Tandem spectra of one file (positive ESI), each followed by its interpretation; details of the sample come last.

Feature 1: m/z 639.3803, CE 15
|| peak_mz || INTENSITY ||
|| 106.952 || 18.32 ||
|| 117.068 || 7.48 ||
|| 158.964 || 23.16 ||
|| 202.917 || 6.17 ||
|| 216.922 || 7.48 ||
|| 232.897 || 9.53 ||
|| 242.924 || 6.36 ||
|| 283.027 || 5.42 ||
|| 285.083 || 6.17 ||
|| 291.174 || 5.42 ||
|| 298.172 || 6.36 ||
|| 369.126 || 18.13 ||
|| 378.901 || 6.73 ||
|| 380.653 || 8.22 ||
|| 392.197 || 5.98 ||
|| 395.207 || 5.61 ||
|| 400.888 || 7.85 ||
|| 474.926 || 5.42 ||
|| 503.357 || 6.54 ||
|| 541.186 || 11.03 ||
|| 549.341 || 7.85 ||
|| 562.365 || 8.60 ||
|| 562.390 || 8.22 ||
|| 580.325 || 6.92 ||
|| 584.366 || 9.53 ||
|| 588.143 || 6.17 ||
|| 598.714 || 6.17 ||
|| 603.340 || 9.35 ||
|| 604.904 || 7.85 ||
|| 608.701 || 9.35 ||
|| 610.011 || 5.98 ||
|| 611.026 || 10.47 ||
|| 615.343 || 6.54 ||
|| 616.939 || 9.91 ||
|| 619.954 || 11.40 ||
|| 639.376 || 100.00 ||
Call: Likely multiply charged ion. This ion alone may not settle the call. The spectrum may be mixed. Retention 13.3 min.

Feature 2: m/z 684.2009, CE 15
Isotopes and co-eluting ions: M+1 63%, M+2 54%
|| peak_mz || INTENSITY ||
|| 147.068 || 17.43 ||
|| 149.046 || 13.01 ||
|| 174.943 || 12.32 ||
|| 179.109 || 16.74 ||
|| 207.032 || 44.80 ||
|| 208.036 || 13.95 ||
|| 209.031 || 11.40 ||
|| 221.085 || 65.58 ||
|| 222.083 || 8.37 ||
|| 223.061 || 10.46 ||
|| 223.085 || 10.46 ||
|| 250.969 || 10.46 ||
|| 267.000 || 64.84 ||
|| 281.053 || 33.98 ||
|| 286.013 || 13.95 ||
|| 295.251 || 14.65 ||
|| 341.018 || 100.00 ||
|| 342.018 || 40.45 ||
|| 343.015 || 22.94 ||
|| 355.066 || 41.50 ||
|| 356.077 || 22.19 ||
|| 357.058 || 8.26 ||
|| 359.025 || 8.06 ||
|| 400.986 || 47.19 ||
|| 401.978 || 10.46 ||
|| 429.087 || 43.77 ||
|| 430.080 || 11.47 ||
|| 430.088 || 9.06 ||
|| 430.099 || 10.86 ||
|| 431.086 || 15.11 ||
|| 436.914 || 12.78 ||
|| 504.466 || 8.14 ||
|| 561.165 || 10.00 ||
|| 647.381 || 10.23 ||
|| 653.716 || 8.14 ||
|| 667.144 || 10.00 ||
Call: Likely siloxane background ion. Retention 11.2 min.

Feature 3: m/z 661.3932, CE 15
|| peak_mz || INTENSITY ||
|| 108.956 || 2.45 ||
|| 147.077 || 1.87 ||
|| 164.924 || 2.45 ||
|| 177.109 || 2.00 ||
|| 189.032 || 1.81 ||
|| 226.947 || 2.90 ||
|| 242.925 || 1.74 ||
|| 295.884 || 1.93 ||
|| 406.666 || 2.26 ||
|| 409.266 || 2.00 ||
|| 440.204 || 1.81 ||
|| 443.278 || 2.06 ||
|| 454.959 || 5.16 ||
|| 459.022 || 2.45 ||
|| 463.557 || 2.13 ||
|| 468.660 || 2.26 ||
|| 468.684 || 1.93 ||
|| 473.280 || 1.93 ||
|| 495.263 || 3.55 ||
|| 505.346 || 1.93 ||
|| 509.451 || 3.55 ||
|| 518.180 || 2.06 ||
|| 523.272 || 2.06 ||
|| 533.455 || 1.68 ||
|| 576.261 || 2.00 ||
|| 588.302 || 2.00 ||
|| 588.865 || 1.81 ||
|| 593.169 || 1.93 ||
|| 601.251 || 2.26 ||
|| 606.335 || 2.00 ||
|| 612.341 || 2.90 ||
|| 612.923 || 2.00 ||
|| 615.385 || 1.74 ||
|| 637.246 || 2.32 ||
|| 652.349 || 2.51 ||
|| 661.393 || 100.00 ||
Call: Likely multiply charged ion. This ion alone may not settle the call. The spectrum may be mixed. Retention 13.3 min.

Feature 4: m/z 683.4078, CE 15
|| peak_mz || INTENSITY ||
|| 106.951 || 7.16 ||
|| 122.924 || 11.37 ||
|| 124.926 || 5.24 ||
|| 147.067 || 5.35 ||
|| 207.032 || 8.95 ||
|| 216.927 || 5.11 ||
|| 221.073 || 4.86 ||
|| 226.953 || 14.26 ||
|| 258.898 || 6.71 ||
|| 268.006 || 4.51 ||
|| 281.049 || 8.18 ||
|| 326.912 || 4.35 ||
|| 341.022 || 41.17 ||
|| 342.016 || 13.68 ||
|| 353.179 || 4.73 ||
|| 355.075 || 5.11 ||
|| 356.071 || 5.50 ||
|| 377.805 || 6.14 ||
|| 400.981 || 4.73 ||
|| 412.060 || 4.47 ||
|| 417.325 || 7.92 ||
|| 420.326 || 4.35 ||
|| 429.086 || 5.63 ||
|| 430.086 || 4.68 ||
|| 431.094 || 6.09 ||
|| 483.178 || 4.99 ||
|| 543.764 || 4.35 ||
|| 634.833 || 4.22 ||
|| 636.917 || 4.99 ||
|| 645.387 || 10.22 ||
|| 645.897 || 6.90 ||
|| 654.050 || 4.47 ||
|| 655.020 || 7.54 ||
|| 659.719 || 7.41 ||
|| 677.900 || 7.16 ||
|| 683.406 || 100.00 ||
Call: Likely multiply charged ion. This ion alone may not settle the call. The spectrum may be mixed. Retention 13.3 min.

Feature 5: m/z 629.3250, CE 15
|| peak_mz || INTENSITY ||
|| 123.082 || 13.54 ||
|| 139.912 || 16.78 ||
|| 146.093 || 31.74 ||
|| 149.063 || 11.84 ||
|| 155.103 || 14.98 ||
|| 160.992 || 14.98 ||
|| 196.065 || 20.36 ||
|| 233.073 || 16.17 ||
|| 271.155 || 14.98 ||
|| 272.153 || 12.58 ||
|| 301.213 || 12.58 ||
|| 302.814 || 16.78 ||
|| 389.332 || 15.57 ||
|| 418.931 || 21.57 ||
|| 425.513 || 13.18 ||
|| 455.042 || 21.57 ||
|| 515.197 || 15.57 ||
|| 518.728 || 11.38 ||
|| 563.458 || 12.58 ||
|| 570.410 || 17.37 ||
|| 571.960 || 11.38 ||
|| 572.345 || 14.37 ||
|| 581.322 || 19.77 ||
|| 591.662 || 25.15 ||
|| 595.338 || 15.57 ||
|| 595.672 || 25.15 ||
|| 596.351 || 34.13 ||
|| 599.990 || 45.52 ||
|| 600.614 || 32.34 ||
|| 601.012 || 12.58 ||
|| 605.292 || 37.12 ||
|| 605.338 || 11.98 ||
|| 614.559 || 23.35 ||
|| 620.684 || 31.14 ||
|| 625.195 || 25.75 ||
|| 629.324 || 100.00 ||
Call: Mass differences fit H2S to 595.338, CH4S to 581.322. The spectrum may be mixed. Retention 13.0 min.

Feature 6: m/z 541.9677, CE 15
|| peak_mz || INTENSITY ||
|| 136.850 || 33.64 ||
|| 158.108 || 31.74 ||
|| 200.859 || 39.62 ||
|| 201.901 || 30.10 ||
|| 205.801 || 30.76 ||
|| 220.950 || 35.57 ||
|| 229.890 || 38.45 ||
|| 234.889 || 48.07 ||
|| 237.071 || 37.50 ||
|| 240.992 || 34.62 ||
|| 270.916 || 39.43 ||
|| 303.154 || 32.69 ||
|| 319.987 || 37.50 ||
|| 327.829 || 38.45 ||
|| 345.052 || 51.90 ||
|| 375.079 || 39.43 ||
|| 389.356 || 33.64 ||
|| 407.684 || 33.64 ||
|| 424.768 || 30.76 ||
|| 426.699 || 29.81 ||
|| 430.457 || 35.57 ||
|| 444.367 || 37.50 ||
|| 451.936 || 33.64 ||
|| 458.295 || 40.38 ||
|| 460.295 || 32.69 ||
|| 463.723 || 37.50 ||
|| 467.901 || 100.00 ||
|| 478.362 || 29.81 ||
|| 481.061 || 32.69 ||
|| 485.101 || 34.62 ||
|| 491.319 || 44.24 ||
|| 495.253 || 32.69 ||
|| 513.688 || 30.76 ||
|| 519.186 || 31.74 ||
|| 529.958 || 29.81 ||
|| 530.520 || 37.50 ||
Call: Likely multiply charged ion. This ion alone may not settle the call. The spectrum may be mixed. Retention 13.1 min.

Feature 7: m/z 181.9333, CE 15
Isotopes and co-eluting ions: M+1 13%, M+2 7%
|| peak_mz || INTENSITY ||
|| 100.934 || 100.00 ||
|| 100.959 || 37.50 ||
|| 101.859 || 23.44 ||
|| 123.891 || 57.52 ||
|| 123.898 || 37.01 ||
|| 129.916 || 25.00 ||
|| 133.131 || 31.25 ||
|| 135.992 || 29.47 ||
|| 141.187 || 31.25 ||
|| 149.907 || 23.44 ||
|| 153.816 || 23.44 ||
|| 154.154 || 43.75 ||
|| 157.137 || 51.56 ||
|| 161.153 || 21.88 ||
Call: Mass differences fit CH4O to 149.907. Retention 14.2 min.

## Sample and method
MS platform: Waters SYNAPT G2-S
